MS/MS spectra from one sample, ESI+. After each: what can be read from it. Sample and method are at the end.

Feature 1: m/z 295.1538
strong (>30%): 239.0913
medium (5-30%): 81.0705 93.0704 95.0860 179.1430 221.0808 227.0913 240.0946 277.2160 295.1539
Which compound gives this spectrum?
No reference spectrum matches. Formula candidates: C16H23O5+ (score 0.89, explains 86%). The first would be C16H22O5 as [M+H]+. If C16H23O5+: peaks explained: 239.0913 C12H15O5+, 227.0913 C11H15O5+, 221.0808 C12H13O4+, 179.1430 C12H19O+, 95.0860 C7H11+, 93.0704 C7H9+, 81.0705 C6H9+. Losses from the precursor: C4H8 to 239.0913, C5H8 to 227.0913. RT = 5.3 min

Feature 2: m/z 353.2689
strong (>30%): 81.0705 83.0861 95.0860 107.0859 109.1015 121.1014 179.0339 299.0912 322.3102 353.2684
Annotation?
Ion formula C21H37O4+; adduct and structure open. RT = 5.3 min.
Fragment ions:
81.0705 C6H9+
83.0861 C6H11+
95.0860 C7H11+
107.0859 C8H11+
109.1015 C8H13+
353.2684 C21H37O4+ precursor

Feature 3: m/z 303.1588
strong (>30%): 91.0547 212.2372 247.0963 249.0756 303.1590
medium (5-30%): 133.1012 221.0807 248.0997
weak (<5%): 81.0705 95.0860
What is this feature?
Best ion formula, uncertain: C18H23O4+. RT = 5.3 min.
Fragment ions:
81.0705 C6H9+
91.0547 C7H7+
95.0860 C7H11+
221.0807 C12H13O4+ (loss of C6H10)
247.0963 C14H15O4+ (loss of C4H8)
303.1590 C18H23O4+ precursor

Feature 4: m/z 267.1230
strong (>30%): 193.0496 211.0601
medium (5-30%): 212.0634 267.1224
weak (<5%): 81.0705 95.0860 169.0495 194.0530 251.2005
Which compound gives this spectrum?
Likely formula C14H18O5 ([M+H]+, ion C14H19O5+). RT = 5.4 min.
Fragment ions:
81.0705 C6H9+ (loss of C8H10O5)
95.0860 C7H11+ (loss of C7H8O5)
193.0496 C10H9O4+ (loss of C4H10O)
211.0601 C10H11O5+ (loss of C4H8)
267.1224 C14H19O5+ precursor

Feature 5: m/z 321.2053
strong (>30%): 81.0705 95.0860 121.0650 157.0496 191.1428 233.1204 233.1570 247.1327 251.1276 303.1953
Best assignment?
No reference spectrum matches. No confident formula. Losses from the precursor: H2O to 303.1953. Fragments with one fitting formula: 121.0650 C8H9O+, 95.0860 C7H11+, 81.0705 C6H9+. RT = 5.4 min

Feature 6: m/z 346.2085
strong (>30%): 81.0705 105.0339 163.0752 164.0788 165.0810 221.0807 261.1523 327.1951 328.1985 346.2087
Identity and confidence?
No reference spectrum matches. No confident formula. Losses from the precursor: H2O to 328.1985. Fragments with one fitting formula: 81.0705 C6H9+. RT = 5.4 min

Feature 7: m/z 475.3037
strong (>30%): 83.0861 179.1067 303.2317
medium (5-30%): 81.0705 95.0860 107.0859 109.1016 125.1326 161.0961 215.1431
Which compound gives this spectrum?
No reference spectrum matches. Formula candidates: C28H43O6+ (score 0.27, explains 96%); C26H44NaO6+ (score 0.12, explains 96%). Fragments with one fitting formula: 125.1326 C9H17+, 109.1016 C8H13+, 107.0859 C8H11+, 95.0860 C7H11+, 83.0861 C6H11+, 81.0705 C6H9+. RT = 5.4 min

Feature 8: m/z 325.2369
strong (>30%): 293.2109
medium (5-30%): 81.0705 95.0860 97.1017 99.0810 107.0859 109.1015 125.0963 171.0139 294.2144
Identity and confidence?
Likely formula C19H32O4 ([M+H]+, ion C19H33O4+). RT = 5.4 min.
Fragment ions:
81.0705 C6H9+
95.0860 C7H11+
97.1017 C7H13+
99.0810 C6H11O+
107.0859 C8H11+
109.1015 C8H13+
293.2109 C18H29O3+ (loss of CH4O)

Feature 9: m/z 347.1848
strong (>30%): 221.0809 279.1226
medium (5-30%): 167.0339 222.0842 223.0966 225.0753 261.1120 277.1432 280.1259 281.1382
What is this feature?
Likely formula C20H26O5 ([M+H]+, ion C20H27O5+). RT = 5.4 min.
Structure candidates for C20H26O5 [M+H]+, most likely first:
0.44 CC(C)=CCC1=C2OC(C)(C)CC3OC23C(=O)C(C(=O)C(C)C)=C1O
0.56 not listed
Fragment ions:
167.0339 C8H7O4+ (loss of C12H20O)
221.0809 C12H13O4+ (loss of C8H14O)
223.0966 C12H15O4+ (loss of C8H12O)
225.0753 C11H13O5+ (loss of C9H14)
261.1120 C15H17O4+ (loss of C5H10O)
277.1432 C16H21O4+ (loss of C4H6O)
279.1226 C15H19O5+ (loss of C5H8)
281.1382 C15H21O5+ (loss of C5H6)

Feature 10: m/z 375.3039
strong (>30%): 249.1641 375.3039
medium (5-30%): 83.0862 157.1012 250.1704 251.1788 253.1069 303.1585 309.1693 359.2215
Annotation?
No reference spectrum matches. No confident formula. Fragments with one fitting formula: 157.1012 C12H13+, 83.0862 C6H11+. RT = 5.5 min

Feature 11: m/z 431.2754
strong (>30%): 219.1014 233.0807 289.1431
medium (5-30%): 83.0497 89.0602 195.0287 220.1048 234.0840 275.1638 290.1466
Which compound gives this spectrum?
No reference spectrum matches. No confident formula. Fragments with one fitting formula: 89.0602 C4H9O2+, 83.0497 C5H7O+. RT = 5.5 min

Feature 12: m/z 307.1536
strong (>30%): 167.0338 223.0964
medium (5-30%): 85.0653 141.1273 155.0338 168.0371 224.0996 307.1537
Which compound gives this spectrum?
Best ion formula, uncertain: C17H23O5+. RT = 5.5 min.
Fragment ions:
85.0653 C5H9O+
141.1273 C9H17O+ (loss of C8H6O4)
155.0338 C7H7O4+ (loss of C10H16O)
167.0338 C8H7O4+ (loss of C9H16O)
223.0964 C12H15O4+ (loss of C5H8O)
307.1537 C17H23O5+ precursor

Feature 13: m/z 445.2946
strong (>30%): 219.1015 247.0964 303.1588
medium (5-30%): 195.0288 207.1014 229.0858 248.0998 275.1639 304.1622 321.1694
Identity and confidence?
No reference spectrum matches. Formula candidates: C27H41O5+ (score 0.72, explains 76%). If C27H41O5+: fragments: 321.1694 C18H25O5+, 303.1588 C18H23O4+, 275.1639 C17H23O3+, 247.0964 C14H15O4+, 229.0858 C14H13O3+, 219.1015 C13H15O3+, 207.1014 C12H15O3+, 195.0288 C9H7O5+. RT = 5.6 min

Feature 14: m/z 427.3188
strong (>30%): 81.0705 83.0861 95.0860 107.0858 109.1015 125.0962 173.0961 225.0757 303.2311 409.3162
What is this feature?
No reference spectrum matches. No confident formula. Fragments with one fitting formula: 109.1015 C8H13+, 107.0858 C8H11+, 95.0860 C7H11+, 83.0861 C6H11+, 81.0705 C6H9+. RT = 5.6 min

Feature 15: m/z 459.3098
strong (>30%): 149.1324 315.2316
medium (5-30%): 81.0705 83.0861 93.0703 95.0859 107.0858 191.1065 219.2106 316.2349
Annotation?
Tentatively Chaxine B, CC(C)C(C)C=CC(C)C1CCC2C(=CC(=O)OC3(C)CCC(O)CC3=O)C(=O)CCC21C or a related isomer (C28H42O5, [M+H]+). Class: Prenol lipids. RT = 5.7 min.
Structure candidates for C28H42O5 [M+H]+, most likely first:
0.41 Chaxine B, CC(C)C(C)C=CC(C)C1CCC2C(=CC(=O)OC3(C)CCC(O)CC3=O)C(=O)CCC21C
0.16 CC(C)C(C)C=CC(C)C1CCC2C(=CC(=O)OC3CCC(C)(O)C(=O)C3)C(=O)CCC21C
0.43 not listed
Fragment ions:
81.0705 C6H9+
83.0861 C6H11+
93.0703 C7H9+
95.0859 C7H11+
107.0858 C8H11+
149.1324 C11H17+
191.1065 C12H15O2+
219.2106 C16H27+
315.2316 C21H31O2+ (loss of C7H12O3)

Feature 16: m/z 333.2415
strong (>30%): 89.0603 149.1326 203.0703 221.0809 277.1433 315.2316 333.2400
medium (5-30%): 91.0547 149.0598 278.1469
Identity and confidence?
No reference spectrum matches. No confident formula. Losses from the precursor: H2O to 315.2316. Fragments with one fitting formula: 149.1326 C11H17+, 91.0547 C7H7+, 89.0603 C4H9O2+. Commonly read as 91.0547 (benzyl or tropylium), 89.0603 (polyethylene glycol unit), though other structures fit. RT = 5.7 min

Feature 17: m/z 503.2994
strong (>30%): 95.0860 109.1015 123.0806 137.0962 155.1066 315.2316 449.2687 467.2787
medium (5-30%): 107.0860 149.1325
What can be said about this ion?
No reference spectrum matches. Formula candidates: C29H43O7+ (score 0.45, explains 89%). Losses from the precursor: 2 H2O to 467.2787, 3 H2O to 449.2687. Fragments with one fitting formula: 155.1066 C9H15O2+, 149.1325 C11H17+, 137.0962 C9H13O+, 109.1015 C8H13+, 107.0860 C8H11+, 95.0860 C7H11+. RT = 5.8 min

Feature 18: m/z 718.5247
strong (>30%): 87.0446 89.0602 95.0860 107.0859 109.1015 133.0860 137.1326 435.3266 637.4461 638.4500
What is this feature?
Best ion formula, uncertain: C42H72NO8+. RT = 5.8 min.
Fragment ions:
87.0446 C4H7O2+
95.0860 C7H11+
107.0859 C8H11+
109.1015 C8H13+
137.1326 C10H17+
637.4461 C40H61O6+ (loss of C2H11NO2)

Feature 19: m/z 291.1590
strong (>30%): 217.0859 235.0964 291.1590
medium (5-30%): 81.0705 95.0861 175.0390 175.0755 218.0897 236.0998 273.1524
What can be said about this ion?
Likely formula C17H22O4 ([M+H]+, ion C17H23O4+). RT = 5.8 min.
Fragment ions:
81.0705 C6H9+
95.0861 C7H11+ (loss of C10H12O4)
175.0390 C10H7O3+ (loss of C7H16O)
175.0755 C11H11O2+ (loss of C6H12O2)
217.0859 C13H13O3+ (loss of C4H10O)
235.0964 C13H15O4+ (loss of C4H8)
291.1590 C17H23O4+ precursor

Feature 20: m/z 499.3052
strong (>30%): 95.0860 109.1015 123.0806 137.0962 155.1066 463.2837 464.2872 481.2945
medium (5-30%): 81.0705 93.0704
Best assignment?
Best ion formula, uncertain: C30H43O6+. RT = 5.8 min.
Fragment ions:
81.0705 C6H9+
93.0704 C7H9+
95.0860 C7H11+
109.1015 C8H13+
137.0962 C9H13O+
155.1066 C9H15O2+
463.2837 C30H39O4+ (loss of 2 H2O)
481.2945 C30H41O5+ (loss of H2O)

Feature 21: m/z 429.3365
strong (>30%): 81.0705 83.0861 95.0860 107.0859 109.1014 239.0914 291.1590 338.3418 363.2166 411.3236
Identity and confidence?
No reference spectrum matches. No confident formula. Fragments with one fitting formula: 109.1014 C8H13+, 107.0859 C8H11+, 95.0860 C7H11+, 83.0861 C6H11+, 81.0705 C6H9+. RT = 5.8 min

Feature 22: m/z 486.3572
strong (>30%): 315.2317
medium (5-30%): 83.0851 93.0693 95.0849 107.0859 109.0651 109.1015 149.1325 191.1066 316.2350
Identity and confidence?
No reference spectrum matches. Formula candidates: C30H48NO4+ (score 0.87, explains 92%). If C30H48NO4+: assigned ions: 315.2317 C21H31O2+, 191.1066 C12H15O2+, 149.1325 C11H17+, 109.1015 C8H13+, 109.0651 C7H9O+, 107.0859 C8H11+, 95.0849 C7H11+, 93.0693 C7H9+, 83.0851 C6H11+. RT = 5.8 min

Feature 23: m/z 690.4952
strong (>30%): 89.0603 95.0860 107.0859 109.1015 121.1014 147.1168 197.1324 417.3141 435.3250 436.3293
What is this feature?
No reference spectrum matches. No confident formula. Fragments with one fitting formula: 147.1168 C11H15+, 109.1015 C8H13+, 107.0859 C8H11+, 95.0860 C7H11+, 89.0603 C4H9O2+. Commonly read as 89.0603 (polyethylene glycol unit), though other structures fit. RT = 5.8 min

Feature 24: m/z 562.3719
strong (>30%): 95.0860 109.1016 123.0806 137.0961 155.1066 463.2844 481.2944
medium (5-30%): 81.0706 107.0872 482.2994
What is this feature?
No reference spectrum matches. No confident formula. Fragments with one fitting formula: 155.1066 C9H15O2+, 137.0961 C9H13O+, 109.1016 C8H13+, 95.0860 C7H11+, 81.0706 C6H9+. RT = 5.8 min

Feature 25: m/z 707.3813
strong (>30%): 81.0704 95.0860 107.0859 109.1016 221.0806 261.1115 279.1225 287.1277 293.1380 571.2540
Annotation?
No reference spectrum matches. No confident formula. Fragments with one fitting formula: 109.1016 C8H13+, 107.0859 C8H11+, 95.0860 C7H11+, 81.0704 C6H9+. RT = 5.8 min

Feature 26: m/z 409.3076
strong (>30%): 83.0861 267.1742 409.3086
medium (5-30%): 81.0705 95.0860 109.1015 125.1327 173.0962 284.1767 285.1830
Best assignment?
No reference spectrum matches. No confident formula. Fragments with one fitting formula: 125.1327 C9H17+, 109.1015 C8H13+, 95.0860 C7H11+, 83.0861 C6H11+, 81.0705 C6H9+. RT = 5.9 min

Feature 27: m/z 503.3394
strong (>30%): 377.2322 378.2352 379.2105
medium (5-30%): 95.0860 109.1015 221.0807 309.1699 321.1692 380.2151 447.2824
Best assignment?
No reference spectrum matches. No confident formula. Fragments with one fitting formula: 109.1015 C8H13+, 95.0860 C7H11+. RT = 5.9 min

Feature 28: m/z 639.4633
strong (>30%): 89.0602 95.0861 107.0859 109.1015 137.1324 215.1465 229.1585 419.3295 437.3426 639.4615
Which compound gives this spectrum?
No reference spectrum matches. No confident formula. Fragments with one fitting formula: 137.1324 C10H17+, 109.1015 C8H13+, 107.0859 C8H11+, 95.0861 C7H11+, 89.0602 C4H9O2+. Commonly read as 89.0602 (polyethylene glycol unit), though other structures fit. RT = 5.9 min

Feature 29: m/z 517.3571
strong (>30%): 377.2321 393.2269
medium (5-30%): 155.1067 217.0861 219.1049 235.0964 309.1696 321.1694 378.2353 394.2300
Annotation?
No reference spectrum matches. No confident formula. Fragments with one fitting formula: 155.1067 C9H15O2+. RT = 5.9 min

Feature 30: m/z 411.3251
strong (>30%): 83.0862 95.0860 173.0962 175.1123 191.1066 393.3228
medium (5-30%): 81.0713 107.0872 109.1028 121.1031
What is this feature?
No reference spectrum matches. No confident formula. Fragments with one fitting formula: 95.0860 C7H11+, 83.0862 C6H11+. RT = 6.0 min

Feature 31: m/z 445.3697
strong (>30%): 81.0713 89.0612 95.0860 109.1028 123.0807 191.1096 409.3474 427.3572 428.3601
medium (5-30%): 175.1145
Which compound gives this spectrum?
Best ion formula, uncertain: C29H49O3+. This scan alone may not settle the call. RT = 6.0 min

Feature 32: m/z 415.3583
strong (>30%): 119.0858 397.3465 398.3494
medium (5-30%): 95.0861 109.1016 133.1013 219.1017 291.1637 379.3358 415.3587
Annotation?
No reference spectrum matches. No confident formula. Fragments with one fitting formula: 119.0858 C9H11+, 109.1016 C8H13+, 95.0861 C7H11+. RT = 6.0 min

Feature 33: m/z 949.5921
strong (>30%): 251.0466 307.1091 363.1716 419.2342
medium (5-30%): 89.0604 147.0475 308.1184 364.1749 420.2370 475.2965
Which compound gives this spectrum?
Best ion formula, uncertain: C56H87O8P2+. RT = 6.5 min.
Structure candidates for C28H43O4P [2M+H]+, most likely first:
0.30 bis(2,4-ditert-butylphenyl) hydrogen phosphate, CC(C)(C)c1ccc(OP(=O)(O)Oc2ccc(C(C)(C)C)cc2C(C)(C)C)c(C(C)(C)C)c1
0.70 not listed
Fragment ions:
251.0466 C12H12O4P+
307.1091 C16H20O4P+

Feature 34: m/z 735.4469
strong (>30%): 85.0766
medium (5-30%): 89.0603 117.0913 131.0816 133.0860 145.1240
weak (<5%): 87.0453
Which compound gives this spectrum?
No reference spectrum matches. No confident formula. Fragments with one fitting formula: 131.0816 C5H11N2O2+, 117.0913 C6H13O2+, 89.0603 C4H9O2+, 85.0766 C4H9N2+. Commonly read as 89.0603 (polyethylene glycol unit), though other structures fit. RT = 6.5 min

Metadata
Listed for the study as a whole: Homo sapiens, environmental samples
Mass spectrometer: Orbitrap (Q-Exactive)
Study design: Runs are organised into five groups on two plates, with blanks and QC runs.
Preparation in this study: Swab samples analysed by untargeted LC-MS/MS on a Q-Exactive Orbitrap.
Run details: material: swab
